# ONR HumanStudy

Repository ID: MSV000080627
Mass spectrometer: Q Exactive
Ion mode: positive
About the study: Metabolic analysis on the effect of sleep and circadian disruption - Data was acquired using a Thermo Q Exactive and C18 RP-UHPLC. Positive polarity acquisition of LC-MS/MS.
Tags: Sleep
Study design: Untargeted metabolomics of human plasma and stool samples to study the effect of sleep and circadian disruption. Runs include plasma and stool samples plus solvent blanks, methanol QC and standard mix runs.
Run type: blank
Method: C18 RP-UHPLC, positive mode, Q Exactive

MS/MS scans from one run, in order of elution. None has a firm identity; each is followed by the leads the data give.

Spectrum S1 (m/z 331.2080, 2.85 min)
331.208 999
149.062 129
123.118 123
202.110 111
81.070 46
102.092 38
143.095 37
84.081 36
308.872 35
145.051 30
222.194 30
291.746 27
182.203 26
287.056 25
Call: Unassigned.

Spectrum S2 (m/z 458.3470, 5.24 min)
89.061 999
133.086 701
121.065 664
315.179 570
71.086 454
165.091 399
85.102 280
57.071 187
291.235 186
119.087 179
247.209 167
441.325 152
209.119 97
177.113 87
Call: [M+NH4]+ of C25H44O6; a weak lead is CCCCCCCCCc1ccc(OCCOCCOCCOCCOCCO)cc1 or something close to it.
Chance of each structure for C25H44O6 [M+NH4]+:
  CCCCCCC(C)(C)c1ccc(OCCOCCOCCOCCOCCO)cc1, p=28%
  CCCCCCCCCc1ccc(OCCOCCOCCOCCOCCO)cc1, p=14%
  other, p=58%
Peak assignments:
  315.179 = C16H27O6+
  165.091 = C10H13O2+
  121.065 = C8H9O+
  85.102 = C6H13+
  71.086 = C5H11+
  57.071 = C4H9+

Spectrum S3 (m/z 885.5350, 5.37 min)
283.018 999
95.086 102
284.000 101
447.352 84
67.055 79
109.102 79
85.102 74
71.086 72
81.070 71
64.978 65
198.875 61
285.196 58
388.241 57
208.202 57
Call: Unassigned.

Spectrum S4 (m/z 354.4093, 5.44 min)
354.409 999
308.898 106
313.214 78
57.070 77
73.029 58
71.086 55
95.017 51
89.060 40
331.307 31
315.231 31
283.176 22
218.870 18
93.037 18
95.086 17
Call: Tentative composition C24H52N+.

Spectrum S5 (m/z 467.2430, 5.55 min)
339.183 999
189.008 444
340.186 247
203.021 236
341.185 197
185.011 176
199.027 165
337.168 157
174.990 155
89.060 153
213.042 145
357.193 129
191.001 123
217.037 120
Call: No confident match or formula.

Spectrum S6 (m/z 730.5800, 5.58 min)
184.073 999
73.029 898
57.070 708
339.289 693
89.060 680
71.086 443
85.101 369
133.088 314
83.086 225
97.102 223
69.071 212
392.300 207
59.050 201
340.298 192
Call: No annotation.

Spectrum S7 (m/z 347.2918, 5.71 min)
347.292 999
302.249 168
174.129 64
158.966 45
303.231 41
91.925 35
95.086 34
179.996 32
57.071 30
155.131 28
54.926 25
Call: Unknown.

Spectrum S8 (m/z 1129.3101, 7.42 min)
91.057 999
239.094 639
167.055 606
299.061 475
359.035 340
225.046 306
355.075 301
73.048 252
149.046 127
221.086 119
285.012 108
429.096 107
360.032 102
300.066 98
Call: Reads as siloxane background ion.

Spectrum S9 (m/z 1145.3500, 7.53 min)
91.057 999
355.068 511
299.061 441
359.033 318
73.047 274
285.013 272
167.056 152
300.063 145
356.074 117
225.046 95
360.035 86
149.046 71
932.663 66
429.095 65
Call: Reads as siloxane background ion.

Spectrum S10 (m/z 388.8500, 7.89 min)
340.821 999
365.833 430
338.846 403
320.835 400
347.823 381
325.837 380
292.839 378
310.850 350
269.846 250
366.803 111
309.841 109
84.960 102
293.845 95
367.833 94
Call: Reads as inorganic or metal-containing ion.

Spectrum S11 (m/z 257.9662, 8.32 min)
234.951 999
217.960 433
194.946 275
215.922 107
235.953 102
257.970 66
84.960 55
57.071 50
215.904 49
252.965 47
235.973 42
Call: Reads as inorganic or metal-containing ion.

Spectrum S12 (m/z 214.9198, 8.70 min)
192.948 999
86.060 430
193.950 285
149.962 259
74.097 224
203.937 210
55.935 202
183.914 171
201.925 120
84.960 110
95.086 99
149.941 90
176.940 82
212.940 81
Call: Reads as inorganic or metal-containing ion.
